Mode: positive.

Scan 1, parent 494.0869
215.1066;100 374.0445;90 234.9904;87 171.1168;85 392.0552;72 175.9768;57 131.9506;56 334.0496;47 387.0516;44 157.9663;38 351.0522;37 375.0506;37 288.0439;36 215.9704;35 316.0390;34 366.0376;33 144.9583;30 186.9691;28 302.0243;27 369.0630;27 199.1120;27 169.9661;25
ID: Small ions: 171.1168 C13H15+. Formula: undetermined. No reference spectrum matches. Retention 1.8 min.

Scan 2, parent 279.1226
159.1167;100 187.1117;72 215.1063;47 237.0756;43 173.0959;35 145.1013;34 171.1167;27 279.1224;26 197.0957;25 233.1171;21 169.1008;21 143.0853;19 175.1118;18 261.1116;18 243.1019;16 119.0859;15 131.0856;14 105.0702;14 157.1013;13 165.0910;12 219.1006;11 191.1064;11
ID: Small ions: 173.0959 C12H13O+, 171.1167 C13H15+, 159.1167 C12H15+, 157.1013 C12H13+, 145.1013 C11H13+, 143.0853 C11H11+, 131.0856 C10H11+, 119.0859 C9H11+, 105.0702 C8H9+. Formula: undetermined. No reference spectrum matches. Retention 1.8 min.

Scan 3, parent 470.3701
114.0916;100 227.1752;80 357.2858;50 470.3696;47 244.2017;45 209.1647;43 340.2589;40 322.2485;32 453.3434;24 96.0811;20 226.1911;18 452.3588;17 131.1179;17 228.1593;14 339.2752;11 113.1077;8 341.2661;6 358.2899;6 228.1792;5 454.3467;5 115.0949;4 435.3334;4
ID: Small ions: 131.1179 C6H15N2O+, 114.0916 C6H12NO+, 113.1077 C6H13N2+, 96.0811 C6H10N+. Formula: undetermined. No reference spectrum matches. Retention 1.8 min.

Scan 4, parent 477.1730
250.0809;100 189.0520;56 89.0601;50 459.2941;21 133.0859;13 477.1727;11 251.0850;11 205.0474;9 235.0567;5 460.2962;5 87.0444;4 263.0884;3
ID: Small ions: 133.0859 C6H13O3+, 89.0601 C4H9O2+. Commonly read as 89.0601 (polyethylene glycol unit), though other structures fit. Formula: undetermined. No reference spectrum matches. Retention 1.8 min.

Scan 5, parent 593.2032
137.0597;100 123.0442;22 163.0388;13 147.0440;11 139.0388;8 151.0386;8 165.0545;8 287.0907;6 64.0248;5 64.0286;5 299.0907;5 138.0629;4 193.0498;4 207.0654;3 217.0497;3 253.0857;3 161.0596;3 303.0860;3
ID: Small ions: 139.0388 C7H7O3+, 123.0442 C7H7O2+. Formula: undetermined. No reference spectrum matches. Retention 1.8 min.

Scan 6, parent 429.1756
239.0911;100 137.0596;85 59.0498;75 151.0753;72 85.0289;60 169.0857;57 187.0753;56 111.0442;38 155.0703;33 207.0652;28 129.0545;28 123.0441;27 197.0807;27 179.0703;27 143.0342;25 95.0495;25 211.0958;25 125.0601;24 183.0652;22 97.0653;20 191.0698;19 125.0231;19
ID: Small ions: 155.0703 C8H11O3+, 143.0342 C6H7O4+, 129.0545 C6H9O3+, 125.0601 C7H9O2+, 125.0231 C6H5O3+, 123.0441 C7H7O2+, 111.0442 C6H7O2+, 97.0653 C6H9O+, 95.0495 C6H7O+, 85.0289 C4H5O2+. Formula: undetermined. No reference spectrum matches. Retention 1.8 min.

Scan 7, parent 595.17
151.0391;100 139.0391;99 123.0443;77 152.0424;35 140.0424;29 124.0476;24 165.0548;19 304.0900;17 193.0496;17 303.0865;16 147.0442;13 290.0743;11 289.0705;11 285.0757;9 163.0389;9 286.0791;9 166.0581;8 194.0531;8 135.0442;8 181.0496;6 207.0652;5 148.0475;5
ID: Small ions: 139.0391 C7H7O3+, 123.0443 C7H7O2+. Formula: undetermined. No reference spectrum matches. Retention 1.9 min.

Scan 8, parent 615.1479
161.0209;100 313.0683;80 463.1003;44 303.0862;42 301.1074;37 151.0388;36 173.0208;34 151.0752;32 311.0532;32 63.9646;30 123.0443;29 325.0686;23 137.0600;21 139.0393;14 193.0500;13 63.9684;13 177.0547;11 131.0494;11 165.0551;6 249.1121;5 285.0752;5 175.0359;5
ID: Small ions: 151.0388 C8H7O3+, 139.0393 C7H7O3+, 137.0600 C8H9O2+, 123.0443 C7H7O2+. Formula: undetermined. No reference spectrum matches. Retention 1.9 min.

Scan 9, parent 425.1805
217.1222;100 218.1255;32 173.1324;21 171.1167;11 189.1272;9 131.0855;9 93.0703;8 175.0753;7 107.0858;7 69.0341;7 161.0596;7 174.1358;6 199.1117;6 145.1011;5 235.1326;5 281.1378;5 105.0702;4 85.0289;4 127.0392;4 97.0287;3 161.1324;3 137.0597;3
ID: Small ions: 173.1324 C13H17+, 171.1167 C13H15+, 145.1011 C11H13+, 131.0855 C10H11+, 107.0858 C8H11+, 93.0703 C7H9+, 69.0341 C4H5O+. Formula: undetermined. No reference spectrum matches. Retention 1.9 min.

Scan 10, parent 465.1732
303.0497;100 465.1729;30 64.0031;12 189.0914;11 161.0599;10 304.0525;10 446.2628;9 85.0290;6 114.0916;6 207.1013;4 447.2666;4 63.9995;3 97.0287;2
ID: Small ions: 114.0916 C6H12NO+, 85.0290 C4H5O2+. Formula: undetermined. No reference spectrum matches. Retention 1.9 min.

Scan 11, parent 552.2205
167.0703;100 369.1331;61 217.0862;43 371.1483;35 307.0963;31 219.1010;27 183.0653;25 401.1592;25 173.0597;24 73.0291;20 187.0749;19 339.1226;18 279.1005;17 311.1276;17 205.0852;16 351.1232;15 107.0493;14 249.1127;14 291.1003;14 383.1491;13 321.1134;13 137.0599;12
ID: Small ions: 107.0493 C7H7O+, 73.0291 C3H5O2+. Formula: undetermined. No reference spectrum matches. Retention 2.0 min.

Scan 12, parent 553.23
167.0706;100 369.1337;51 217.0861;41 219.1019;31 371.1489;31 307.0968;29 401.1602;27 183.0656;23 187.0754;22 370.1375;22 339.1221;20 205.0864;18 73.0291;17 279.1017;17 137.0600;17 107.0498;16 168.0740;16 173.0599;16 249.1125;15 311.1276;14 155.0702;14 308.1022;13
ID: Small ions: 167.0706 C9H11O3+, 155.0702 C8H11O3+, 137.0600 C8H9O2+, 107.0498 C7H7O+. Formula: undetermined. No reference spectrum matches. Retention 2.0 min.

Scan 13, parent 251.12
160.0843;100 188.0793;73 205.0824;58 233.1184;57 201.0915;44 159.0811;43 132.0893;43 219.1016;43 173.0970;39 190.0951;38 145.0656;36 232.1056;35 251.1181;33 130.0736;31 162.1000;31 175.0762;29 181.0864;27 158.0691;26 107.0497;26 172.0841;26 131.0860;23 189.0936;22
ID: Small ions: 131.0860 C10H11+, 107.0497 C7H7O+. Formula: undetermined. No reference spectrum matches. Retention 2.0 min.

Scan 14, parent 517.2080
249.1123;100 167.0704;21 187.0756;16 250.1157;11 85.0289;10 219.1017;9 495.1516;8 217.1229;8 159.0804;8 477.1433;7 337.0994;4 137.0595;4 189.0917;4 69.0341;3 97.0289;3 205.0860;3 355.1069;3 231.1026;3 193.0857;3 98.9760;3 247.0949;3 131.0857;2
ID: Small ions: 159.0804 C11H11O+, 85.0289 C4H5O2+. Formula: undetermined. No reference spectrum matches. Retention 2.1 min.

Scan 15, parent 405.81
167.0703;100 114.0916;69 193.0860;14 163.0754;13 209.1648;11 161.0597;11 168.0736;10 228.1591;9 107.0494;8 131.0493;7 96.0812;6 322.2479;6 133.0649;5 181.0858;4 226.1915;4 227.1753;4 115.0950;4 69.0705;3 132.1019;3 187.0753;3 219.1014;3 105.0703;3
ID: Small ions: 114.0916 C6H12NO+, 107.0494 C7H7O+, 96.0812 C6H10N+. Formula: undetermined. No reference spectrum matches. Retention 2.1 min.

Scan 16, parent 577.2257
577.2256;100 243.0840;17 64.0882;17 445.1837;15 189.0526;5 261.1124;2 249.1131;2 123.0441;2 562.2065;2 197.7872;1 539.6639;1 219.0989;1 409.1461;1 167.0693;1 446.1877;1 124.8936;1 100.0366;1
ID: Small ions: 123.0441 C7H7O2+. Formula: undetermined. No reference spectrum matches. Retention 2.1 min.

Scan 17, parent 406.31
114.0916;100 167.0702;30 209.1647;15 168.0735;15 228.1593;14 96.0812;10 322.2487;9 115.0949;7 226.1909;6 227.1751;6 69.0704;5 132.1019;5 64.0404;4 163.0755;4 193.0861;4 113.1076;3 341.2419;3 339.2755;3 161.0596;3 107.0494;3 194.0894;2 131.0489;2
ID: Small ions: 132.1019 C6H14NO2+, 114.0916 C6H12NO+, 96.0812 C6H10N+, 69.0704 C5H9+. Formula: undetermined. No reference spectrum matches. Retention 2.1 min.

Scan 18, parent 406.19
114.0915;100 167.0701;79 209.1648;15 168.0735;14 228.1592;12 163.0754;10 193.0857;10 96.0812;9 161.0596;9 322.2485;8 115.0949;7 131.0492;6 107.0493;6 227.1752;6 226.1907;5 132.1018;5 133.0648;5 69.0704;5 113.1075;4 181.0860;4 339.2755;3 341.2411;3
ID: Small ions: 114.0915 C6H12NO+, 107.0493 C7H7O+, 96.0812 C6H10N+. Formula: undetermined. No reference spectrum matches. Retention 2.1 min.

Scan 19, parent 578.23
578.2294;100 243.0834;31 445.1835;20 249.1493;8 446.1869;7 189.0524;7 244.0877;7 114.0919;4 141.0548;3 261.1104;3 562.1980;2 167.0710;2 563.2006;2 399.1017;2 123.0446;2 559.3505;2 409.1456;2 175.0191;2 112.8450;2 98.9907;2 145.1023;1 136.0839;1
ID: C27H38NaO12+; most likely C27H38O12 as [M+Na]+. No structure assigned. What was isolated is the M+1 isotope of that ion. (p = 0.83). Retention 2.1 min.

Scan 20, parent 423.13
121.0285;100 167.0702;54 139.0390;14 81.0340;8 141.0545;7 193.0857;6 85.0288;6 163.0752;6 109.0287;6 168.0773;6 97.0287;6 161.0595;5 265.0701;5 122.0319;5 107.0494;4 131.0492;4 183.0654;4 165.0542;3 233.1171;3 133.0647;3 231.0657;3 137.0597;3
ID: Small ions: 168.0773 C7H10N3O2+, 141.0545 C7H9O3+, 139.0390 C7H7O3+, 109.0287 C6H5O2+, 97.0287 C5H5O2+, 85.0288 C4H5O2+, 81.0340 C5H5O+. Formula: undetermined. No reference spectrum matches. Retention 2.2 min.

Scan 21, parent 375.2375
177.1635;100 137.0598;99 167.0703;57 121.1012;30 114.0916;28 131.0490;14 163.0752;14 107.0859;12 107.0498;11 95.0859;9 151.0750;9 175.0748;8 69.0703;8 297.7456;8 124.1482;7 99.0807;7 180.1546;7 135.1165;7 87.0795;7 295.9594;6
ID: Small ions: 131.0490 C9H7O+, 114.0916 C6H12NO+, 107.0859 C8H11+, 107.0498 C7H7O+, 99.0807 C6H11O+, 95.0859 C7H11+, 69.0703 C5H9+. Formula: undetermined. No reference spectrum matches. Retention 2.2 min.

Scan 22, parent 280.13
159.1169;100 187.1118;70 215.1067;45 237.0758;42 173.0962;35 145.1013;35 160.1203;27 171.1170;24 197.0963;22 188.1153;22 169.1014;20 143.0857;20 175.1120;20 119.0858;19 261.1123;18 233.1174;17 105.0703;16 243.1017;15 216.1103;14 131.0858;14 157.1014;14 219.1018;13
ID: Small ions: 171.1170 C13H15+, 169.1014 C13H13+, 159.1169 C12H15+, 157.1014 C12H13+, 145.1013 C11H13+, 143.0857 C11H11+, 131.0858 C10H11+, 119.0858 C9H11+, 105.0703 C8H9+. Formula: undetermined. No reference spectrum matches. Retention 2.3 min.

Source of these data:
Species: Euphorbiaceae
Mass spectrometer: Q-Exactive Plus
Study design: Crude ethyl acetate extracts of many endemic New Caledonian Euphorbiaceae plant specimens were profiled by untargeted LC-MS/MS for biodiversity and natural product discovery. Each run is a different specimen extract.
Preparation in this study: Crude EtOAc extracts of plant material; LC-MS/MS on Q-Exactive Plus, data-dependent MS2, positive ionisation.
Extract: ethyl acetate
Method: Q-Exactive Plus, ddMS2, positive mode
Setting: New Caledonia
Material: plant crude extract
Study: New Caledonian Euphorbiaceae part2
MassIVE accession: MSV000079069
